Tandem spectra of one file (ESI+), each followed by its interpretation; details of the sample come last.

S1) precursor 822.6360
big peaks [> 50 %] | 146.9823, 184.0740 [C5H15NO4P+]
mid-size peaks [10–50 %] | 86.0967 [C5H12N+], 617.5522 [C40H73O4+], 639.5345, 763.5278
small peaks [≤ 10 %] | 67.0546, 71.0590, 81.0701, 95.0858, 97.1015, 109.1015, 123.1173, 309.2795, 465.2388
Call: Ion formula C48H89NO7P+; adduct and structure open. Likely class: Glycerophospholipids. This scan alone may not settle the call. The spectrum may be mixed. Elutes at 12.5 min. Collision energy 27.5.

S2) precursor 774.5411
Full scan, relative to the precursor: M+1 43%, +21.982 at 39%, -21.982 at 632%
big peaks [> 50 %] | 184.0739
mid-size peaks [10–50 %] | 120.9667, 164.0089 [C2H8NNaO4P+], 633.5272
small peaks [≤ 10 %] | 81.0703, 86.0970, 91.9522, 95.0861, 97.0650, 121.1017, 145.9984, 185.0776, 186.0786, 203.1791, 307.3004, 352.0627, 463.2240 [C23H37NaO6P+], 731.5032 [C41H73NaO7P+ (loss of C2H5N)]
Call: Tentative composition C43H78NNaO7P+. Another ion of the same compound would help confirm this. Elutes at 12.5 min. Collision energy 27.5.

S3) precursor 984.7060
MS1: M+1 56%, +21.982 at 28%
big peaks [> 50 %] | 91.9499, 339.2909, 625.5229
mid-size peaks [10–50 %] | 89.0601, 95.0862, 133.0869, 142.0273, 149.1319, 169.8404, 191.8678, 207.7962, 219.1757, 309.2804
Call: Small ions: 95.0862 C7H11+, 89.0601 C4H9O2+. Possible markers: 89.0601 (polyethylene glycol unit). Elutes at 12.5 min. Collision energy 27.5.

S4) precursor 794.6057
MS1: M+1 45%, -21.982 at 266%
big peaks [> 50 %] | 184.0739 [C5H15NO4P+]
mid-size peaks [10–50 %] | 86.0968 [C5H12N+], 91.9516, 146.9819
small peaks [≤ 10 %] | 57.0704 [C4H9+], 101.1263, 138.0805, 290.0252, 589.5607, 611.5349, 735.5362 [C43H76O7P+ (loss of C3H9N)]
Call: Likely formula C46H84NO7P ([M+H]+, ion C46H85NO7P+). This scan alone may not settle the call. Elutes at 12.5 min. Collision energy 27.5.

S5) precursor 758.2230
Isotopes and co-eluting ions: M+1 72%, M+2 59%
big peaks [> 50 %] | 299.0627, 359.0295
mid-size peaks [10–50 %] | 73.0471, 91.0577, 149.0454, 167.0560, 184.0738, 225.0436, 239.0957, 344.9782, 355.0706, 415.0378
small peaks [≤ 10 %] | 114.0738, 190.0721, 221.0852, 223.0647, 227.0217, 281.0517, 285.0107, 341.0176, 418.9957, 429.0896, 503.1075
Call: Reads as siloxane background ion. Elutes at 12.5 min. Collision energy 27.5.

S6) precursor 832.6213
big peaks [> 50 %] | 184.0740 [C5H15NO4P+]
mid-size peaks [10–50 %] | 86.0969 [C5H12N+], 91.9510, 146.9822, 649.5200
small peaks [≤ 10 %] | 89.0599, 122.9928, 126.1568, 237.1211, 273.8477, 341.3080 [C21H41O3+], 627.5258, 759.4378
Call: Tentative composition C49H87NO7P+. The spectrum may be mixed. Elutes at 12.5 min. Collision energy 27.5.

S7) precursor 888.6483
big peaks [> 50 %] | 184.0741 [C5H15NO4P+]
mid-size peaks [10–50 %] | 89.0603, 91.9493, 91.9551, 133.0863, 309.2796 [C20H37O2+]
small peaks [≤ 10 %] | 67.0670, 70.0734, 86.0966 [C5H12N+], 87.0445 [C4H7O2+], 125.8401, 146.9831, 170.0904, 197.2481, 244.9165, 310.2837, 576.1333, 640.7977, 663.5458
Call: Likely the lipid PC 44:6;O (C52H92NO9P, [M+H-H2O]+). The spectrum may be mixed. Elutes at 12.5 min. Collision energy 27.5.

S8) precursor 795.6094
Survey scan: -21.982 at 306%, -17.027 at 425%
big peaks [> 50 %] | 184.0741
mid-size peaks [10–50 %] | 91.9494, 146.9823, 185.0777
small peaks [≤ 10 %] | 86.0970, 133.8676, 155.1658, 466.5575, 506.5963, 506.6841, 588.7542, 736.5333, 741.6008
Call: Likely the lipid PC O-38:5 (C46H84NO7P, [M+H]+). The selected precursor is its M+1 isotope peak. Elutes at 12.5 min. Collision energy 27.5.

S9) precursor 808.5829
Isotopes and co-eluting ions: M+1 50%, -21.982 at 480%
big peaks [> 50 %] | 86.0967, 146.9823, 625.5736
mid-size peaks [10–50 %] | 184.0739, 603.5307, 624.5704, 625.5053, 749.5741
small peaks [≤ 10 %] | 57.0705, 71.0863, 81.0701, 87.1005, 91.9519, 95.0864, 178.1156, 188.0093, 465.2341
Call: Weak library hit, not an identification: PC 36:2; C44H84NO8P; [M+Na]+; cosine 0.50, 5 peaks. Small ions: 86.0967 C5H12N+. Elutes at 12.6 min. Collision energy 27.5.

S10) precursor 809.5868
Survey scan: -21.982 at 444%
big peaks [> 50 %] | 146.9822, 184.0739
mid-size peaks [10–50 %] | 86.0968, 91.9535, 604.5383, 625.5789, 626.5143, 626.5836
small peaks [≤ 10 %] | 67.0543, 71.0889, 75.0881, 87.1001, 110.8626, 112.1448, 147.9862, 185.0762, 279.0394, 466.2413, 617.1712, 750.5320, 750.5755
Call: Tentatively the lipid PC 36:2 (C44H84NO8P, [M+Na]+). The selected precursor is its M+1 isotope peak. Elutes at 12.6 min. Collision energy 27.5.

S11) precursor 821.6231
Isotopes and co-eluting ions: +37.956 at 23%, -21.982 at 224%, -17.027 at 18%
big peaks [> 50 %] | 184.0741 [C5H15NO4P+]
mid-size peaks [10–50 %] | 86.0965 [C5H12N+], 91.9483, 91.9543, 146.9823, 309.2791 [C20H37O2+], 762.5459 [C44H77NO7P+ (loss of C3H9N)]
small peaks [≤ 10 %] | 89.0601, 140.9453, 250.7991, 288.0759, 395.3660, 472.7333, 584.9297, 677.8939, 792.9487
Call: Tentative composition C47H86N2O7P+. Another ion of the same compound would help confirm this. Elutes at 12.6 min. Collision energy 27.5.

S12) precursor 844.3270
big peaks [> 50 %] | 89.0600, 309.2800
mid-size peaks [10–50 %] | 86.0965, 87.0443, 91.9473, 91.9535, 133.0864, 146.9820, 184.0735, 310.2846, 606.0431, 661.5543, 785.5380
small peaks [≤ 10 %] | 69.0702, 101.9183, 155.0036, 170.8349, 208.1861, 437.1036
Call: Small ions: 89.0600 C4H9O2+, 87.0443 C4H7O2+, 86.0965 C5H12N+, 69.0702 C5H9+. Possible markers: 89.0600 (polyethylene glycol unit). The spectrum may be mixed. Elutes at 12.6 min. Collision energy 27.5.

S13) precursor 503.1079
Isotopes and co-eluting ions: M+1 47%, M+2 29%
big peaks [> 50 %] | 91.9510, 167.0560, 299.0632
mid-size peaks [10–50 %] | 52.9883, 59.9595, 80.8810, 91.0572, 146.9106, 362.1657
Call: Reads as siloxane background ion. This scan alone may not settle the call. Elutes at 12.6 min. Collision energy 27.5.

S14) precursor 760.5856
big peaks [> 50 %] | 184.0740 [C5H15NO4P+]
mid-size peaks [10–50 %] | 91.0577, 167.0560, 299.0625, 301.0604
small peaks [≤ 10 %] | 73.0471, 86.0969, 149.0454, 169.0529, 185.0775, 225.0437, 239.0958, 240.0962, 300.0630, 344.9783, 346.9741, 355.0709, 357.0672, 359.0295, 360.0290, 361.0277, 415.0383, 416.0372, 417.0361, 431.0870
Call: Likely formula C42H82NO8P ([M+H]+, ion C42H83NO8P+). Likely class: Glycerophospholipids. The spectrum may be mixed. Elutes at 12.6 min. Collision energy 27.5.

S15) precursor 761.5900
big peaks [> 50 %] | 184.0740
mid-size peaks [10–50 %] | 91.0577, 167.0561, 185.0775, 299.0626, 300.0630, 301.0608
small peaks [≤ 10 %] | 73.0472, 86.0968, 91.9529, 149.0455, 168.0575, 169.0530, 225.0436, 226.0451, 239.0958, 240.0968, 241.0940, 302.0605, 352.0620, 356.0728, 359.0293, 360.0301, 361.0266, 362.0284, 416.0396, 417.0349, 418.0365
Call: Likely the lipid PC 34:1 (C42H82NO8P, [M+H]+). The selected precursor is its M+1 isotope peak. The spectrum may be mixed. Elutes at 12.6 min. Collision energy 27.5.

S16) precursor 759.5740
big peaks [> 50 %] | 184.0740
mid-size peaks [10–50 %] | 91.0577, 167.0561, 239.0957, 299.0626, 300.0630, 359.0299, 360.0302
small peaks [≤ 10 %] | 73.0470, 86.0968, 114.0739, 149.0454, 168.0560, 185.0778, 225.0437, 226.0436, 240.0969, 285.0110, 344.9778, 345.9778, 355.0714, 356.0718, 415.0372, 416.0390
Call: Likely the lipid PC 34:2 (C42H80NO8P, [M+H]+). The selected precursor is its M+1 isotope peak. The spectrum may be mixed. Elutes at 12.6 min. Collision energy 27.5.

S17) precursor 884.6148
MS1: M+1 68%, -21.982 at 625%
big peaks [> 50 %] | 146.9826 [C2H5NaO4P+], 701.5503
mid-size peaks [10–50 %] | 86.0966 [C5H12N+], 91.9538, 309.2811 [C20H37O2+], 825.5361
small peaks [≤ 10 %] | 77.9495, 89.0599, 124.9008, 161.1792, 202.8396, 267.9339, 404.7491, 679.5663
Call: Likely formula C50H88NO8P ([M+Na]+, ion C50H88NNaO8P+). Likely class: Glycerophospholipids. This scan alone may not settle the call. Elutes at 12.6 min. Collision energy 27.5.

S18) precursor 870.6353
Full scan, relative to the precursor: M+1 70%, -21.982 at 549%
big peaks [> 50 %] | 86.0971 [C5H12N+], 91.9525, 146.9822 [C2H5NaO4P+], 309.2815 [C20H37O2+], 687.5713
mid-size peaks [10–50 %] | 67.0546 [C5H7+], 81.0705 [C6H9+], 83.0860 [C6H11+], 89.0604, 95.0866 [C7H11+], 97.1016 [C7H13+], 104.1076 [C5H14NO+], 109.1019 [C8H13+], 182.1100, 450.2103, 630.6578, 644.3052, 665.5977, 811.5651 [C47H81NaO7P+ (loss of C3H9N)]
Call: Tentative composition C50H90NNaO7P+. Elutes at 12.6 min. Collision energy 27.5.

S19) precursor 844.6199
big peaks [> 50 %] | 89.0600, 309.2799
mid-size peaks [10–50 %] | 69.0703 [C5H9+], 86.0968 [C5H12N+], 87.0447 [C4H7O2+], 91.9505, 133.0866, 146.9825 [C2H5NaO4P+], 184.0741, 310.2834, 661.5562, 785.5414
small peaks [≤ 10 %] | 71.0860 [C5H11+], 75.9907, 107.0854 [C8H11+], 107.9255, 121.1017 [C9H13+], 137.0596 [C8H9O2+], 237.8291
Call: Likely the lipid PC O-40:5 (C48H88NO7P, [M+Na]+). This scan alone may not settle the call. The spectrum may be mixed. Elutes at 12.6 min. Collision energy 27.5.

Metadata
Organism: Mus musculus
Mass spectrometer: Thermo Q Exactive Orbitrap
Run details: medium: control diet; material: blood plasma; treatment: vehicle; sample source: Plasma; chromatography: Reversed phase; Thermo Acclaim C30 (150 x 2.1mm,3um)
Data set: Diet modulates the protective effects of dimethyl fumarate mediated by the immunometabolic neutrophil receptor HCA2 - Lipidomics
